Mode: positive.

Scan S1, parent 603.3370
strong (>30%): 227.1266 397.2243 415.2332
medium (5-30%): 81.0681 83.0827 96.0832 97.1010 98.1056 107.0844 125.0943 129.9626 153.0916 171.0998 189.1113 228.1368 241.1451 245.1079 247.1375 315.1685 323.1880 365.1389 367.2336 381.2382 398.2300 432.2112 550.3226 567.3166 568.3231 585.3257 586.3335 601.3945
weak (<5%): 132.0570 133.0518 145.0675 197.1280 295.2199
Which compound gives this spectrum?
Losses from the precursor: H2O to 585.3257. Ion formula probably C30H51O12+. Estimated probability 0.80. It comes off at 4.5 min.

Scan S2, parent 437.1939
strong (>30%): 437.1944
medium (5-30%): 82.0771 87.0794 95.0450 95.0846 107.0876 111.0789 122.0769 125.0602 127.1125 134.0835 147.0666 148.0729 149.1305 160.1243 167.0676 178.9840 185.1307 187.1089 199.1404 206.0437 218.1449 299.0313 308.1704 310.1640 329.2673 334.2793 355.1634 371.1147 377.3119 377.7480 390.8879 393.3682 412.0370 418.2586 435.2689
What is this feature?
Ion formula probably C24H30NaO6+. A better scan would help confirm this. It comes off at 4.5 min.

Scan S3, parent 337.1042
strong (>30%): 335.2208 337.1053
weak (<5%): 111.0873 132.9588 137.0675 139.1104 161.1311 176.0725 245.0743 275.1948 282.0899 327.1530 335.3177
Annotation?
Ion formula probably C18H18NaO5+. Another ion of the same compound would help confirm this. It comes off at 4.5 min.

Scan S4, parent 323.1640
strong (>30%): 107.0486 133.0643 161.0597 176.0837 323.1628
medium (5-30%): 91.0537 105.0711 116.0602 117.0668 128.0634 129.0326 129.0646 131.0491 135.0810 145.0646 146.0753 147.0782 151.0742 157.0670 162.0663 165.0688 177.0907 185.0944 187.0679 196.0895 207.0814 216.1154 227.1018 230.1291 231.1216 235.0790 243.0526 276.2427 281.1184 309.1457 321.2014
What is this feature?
Ion formula probably C21H23O3+. A better scan would help confirm this. It comes off at 4.6 min.

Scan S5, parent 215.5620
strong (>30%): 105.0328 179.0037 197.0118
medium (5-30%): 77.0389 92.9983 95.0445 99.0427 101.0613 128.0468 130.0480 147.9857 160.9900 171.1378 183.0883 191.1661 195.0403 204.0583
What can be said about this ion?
Formula: undetermined. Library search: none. It comes off at 4.8 min.

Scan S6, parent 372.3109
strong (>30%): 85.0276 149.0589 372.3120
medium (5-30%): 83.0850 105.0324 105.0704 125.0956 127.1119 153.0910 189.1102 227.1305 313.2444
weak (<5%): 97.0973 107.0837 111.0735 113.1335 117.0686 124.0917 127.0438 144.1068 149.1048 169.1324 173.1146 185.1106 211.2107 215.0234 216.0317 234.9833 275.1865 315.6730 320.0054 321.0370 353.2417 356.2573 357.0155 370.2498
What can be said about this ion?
Fragments with one fitting formula: 125.0956 C8H13O+, 83.0850 C6H11+. Formula: undetermined. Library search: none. It comes off at 4.8 min.

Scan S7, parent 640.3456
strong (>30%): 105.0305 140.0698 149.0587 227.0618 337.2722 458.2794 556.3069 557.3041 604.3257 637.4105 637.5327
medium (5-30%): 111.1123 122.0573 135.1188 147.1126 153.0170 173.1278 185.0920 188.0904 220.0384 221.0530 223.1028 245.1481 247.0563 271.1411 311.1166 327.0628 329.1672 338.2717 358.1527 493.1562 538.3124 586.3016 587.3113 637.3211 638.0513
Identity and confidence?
The ion is C29H55NO12P+. A better scan would help confirm this. It comes off at 4.8 min.

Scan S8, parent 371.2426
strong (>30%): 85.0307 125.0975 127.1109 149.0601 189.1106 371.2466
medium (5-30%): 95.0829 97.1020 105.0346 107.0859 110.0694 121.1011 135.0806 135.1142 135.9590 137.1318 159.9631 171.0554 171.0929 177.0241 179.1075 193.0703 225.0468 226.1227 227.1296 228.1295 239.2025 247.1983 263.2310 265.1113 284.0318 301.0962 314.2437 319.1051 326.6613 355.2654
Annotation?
Fragments with one fitting formula: 137.1318 C10H17+, 127.1109 C8H15O+, 121.1011 C9H13+. Formula: undetermined. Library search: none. It comes off at 4.9 min.

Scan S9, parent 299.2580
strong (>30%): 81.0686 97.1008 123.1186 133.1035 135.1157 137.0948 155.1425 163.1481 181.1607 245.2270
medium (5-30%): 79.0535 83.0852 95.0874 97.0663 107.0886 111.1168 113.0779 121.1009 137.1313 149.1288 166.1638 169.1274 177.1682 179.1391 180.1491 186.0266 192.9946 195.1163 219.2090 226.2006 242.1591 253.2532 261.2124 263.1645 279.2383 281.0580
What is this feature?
The ion is C18H35O3+. It comes off at 4.9 min.

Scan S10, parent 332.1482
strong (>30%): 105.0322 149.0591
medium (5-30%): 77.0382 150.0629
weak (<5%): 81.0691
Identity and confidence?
Likely Diethylene glycol dibenzoate, O=C(OCCOCCOC(=O)c1ccccc1)c1ccccc1 (C18H18O5, [M+NH4]+). A better scan would help confirm this. Estimated probability 0.79. It comes off at 4.9 min.
Candidates for C18H18O5 [M+NH4]+, with the chance of each: Diethylene glycol dibenzoate, O=C(OCCOCCOC(=O)c1ccccc1)c1ccccc1 (0.79); not listed (0.21)

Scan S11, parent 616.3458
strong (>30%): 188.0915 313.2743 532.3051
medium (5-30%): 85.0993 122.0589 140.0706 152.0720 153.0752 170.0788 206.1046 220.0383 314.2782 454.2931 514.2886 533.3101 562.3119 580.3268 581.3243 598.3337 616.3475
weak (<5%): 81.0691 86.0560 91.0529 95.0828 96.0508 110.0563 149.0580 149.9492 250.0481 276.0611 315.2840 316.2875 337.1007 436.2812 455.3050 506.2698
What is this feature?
Losses from the precursor: 3 H2O to 562.3119. Likely formula C27H54NO12P ([M+H]+, ion C27H55NO12P+). Estimated probability 0.84. It comes off at 4.9 min.
Candidates for C27H54NO12P [M+H]+, with the chance of each: CCCCCCCCCCCCCCCC(=O)OCC(O)COP(=O)(O)OCCNCC1(O)OCC(O)C(O)C1O (0.34); CCCCCCCCCCCCCCCC(=O)OC(CO)COP(=O)(O)OCCNCC1(O)OCC(O)C(O)C1O (0.12); not listed (0.54)

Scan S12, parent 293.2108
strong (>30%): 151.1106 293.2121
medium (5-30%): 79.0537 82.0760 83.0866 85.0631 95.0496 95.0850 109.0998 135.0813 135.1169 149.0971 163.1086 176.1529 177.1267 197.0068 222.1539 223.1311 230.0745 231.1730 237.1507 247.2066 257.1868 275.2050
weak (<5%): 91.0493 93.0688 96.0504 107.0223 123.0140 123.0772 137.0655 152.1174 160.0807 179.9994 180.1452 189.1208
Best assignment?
Fragments with one fitting formula: 95.0850 C7H11+, 79.0537 C6H7+. Formula: undetermined. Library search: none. It comes off at 4.9 min.

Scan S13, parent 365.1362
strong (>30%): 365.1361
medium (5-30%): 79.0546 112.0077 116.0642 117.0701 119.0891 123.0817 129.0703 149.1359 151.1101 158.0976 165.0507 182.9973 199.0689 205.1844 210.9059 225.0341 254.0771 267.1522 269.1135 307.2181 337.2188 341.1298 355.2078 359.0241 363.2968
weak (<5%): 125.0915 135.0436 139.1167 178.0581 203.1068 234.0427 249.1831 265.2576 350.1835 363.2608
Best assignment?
Ion formula probably C20H22NaO5+. A better scan would help confirm this. It comes off at 4.9 min.

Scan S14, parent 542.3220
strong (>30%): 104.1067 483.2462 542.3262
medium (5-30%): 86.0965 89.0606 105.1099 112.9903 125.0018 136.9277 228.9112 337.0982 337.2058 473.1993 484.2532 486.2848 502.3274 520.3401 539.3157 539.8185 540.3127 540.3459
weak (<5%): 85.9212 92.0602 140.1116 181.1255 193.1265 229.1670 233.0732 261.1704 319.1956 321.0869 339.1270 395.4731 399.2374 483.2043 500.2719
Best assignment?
Losses from the precursor: C3H9N to 483.2462. A weak lead: LPC 18:2, C26H50NO7P, [M+Na]+. A better scan would help confirm this. Estimated probability 0.67. It comes off at 5.0 min.

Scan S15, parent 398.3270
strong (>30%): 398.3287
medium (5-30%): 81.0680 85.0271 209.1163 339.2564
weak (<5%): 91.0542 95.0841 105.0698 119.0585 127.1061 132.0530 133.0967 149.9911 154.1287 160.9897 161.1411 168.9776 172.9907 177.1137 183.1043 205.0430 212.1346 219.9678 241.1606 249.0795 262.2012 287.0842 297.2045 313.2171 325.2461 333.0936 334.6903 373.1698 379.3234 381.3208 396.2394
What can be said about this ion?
Fragments with one fitting formula: 133.0967 C5H13N2O2+, 105.0698 C8H9+, 91.0542 C7H7+. Formula: undetermined. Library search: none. It comes off at 5.0 min.

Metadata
Source: Homo sapiens
Mass spectrometer: maXis
Extract: ethanol extraction
Material: stool
Recent antibiotic use: <1 month
Title: CMI - UVA Fecal Metabolomics 10.11.2018
MassIVE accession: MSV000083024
